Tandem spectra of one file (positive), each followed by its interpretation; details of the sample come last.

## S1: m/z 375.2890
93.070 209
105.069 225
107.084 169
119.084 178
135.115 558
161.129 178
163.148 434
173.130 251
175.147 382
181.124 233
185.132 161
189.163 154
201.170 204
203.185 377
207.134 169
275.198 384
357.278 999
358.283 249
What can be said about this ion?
Mass differences fit H2O to 357.278. Main product ions: 357.278 C24H37O2+, 163.148 C12H19+. Composition C24H39O3+; not identified further. Some main peaks are unassigned, so the spectrum may be mixed. Retention time: 350 s.

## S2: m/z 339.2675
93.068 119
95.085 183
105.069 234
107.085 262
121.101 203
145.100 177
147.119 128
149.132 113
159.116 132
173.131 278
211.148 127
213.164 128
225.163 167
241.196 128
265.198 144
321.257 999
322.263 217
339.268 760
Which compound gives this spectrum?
Mass differences fit H2O to 321.257. Composition C24H35O+; not identified further. This scan alone may not settle the call. (p = 0.93). Retention time: 358 s.
Chance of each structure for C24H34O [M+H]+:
  CC12CCC3C(CCC4CC(=C5C=CC=C5)CCC43C)C1CCC2O (0.12)
  C=CCC(C)C1CCC2C3C=CC4=CC(=O)CCC4(C)C3CCC12C (0.03)
  something else (0.85)

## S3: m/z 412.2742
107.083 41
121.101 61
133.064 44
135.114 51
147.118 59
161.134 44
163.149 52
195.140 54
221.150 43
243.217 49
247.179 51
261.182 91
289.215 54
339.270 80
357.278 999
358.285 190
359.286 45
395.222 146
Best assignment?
Small ions: 163.149 C12H19+, 147.118 C11H15+, 121.101 C9H13+. Retention time: 359 s.

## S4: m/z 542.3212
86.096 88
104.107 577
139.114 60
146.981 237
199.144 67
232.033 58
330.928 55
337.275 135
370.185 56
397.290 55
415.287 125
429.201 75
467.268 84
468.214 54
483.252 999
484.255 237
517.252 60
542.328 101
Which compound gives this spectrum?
Fragment formulas: 146.981 C2H5NaO4P+, 104.107 C5H14NO+. Ion formula probably C26H50NNaO7P+. Retention time: 362 s.

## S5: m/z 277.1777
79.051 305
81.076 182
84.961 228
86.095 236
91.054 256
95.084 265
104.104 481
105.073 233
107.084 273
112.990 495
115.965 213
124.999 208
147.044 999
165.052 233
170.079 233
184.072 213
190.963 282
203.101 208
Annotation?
Unknown. Retention time: 364 s.

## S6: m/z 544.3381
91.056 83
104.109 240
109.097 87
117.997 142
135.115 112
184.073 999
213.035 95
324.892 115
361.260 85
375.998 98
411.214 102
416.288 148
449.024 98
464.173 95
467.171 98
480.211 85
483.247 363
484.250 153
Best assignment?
Ion formula probably C26H52NNaO7P+. Likely class: Glycerophospholipids. (p = 0.56). Retention time: 365 s.

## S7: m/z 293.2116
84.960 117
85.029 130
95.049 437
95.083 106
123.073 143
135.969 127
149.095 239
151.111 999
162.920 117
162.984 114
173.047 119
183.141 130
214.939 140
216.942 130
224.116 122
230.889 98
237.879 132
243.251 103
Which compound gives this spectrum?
Composition C18H29O3+; not identified further. This scan alone may not settle the call. Retention time: 366 s.

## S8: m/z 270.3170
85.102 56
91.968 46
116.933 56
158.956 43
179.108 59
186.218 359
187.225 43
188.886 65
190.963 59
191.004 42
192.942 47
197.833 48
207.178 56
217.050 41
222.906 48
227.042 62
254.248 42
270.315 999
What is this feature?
Composition C18H40N+; not identified further. This scan alone may not settle the call. Retention time: 370 s.

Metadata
Organism: Gardnerella vaginalis
Acquired on: maXis
Extract: methanol
Medium: fecal culture medium with bile salts
Time: 72 h anaerobic incubation
Method: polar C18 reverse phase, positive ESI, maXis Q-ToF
Material: bacterial culture
Strain: Gardnerella vaginalis UPII 315_A
Project: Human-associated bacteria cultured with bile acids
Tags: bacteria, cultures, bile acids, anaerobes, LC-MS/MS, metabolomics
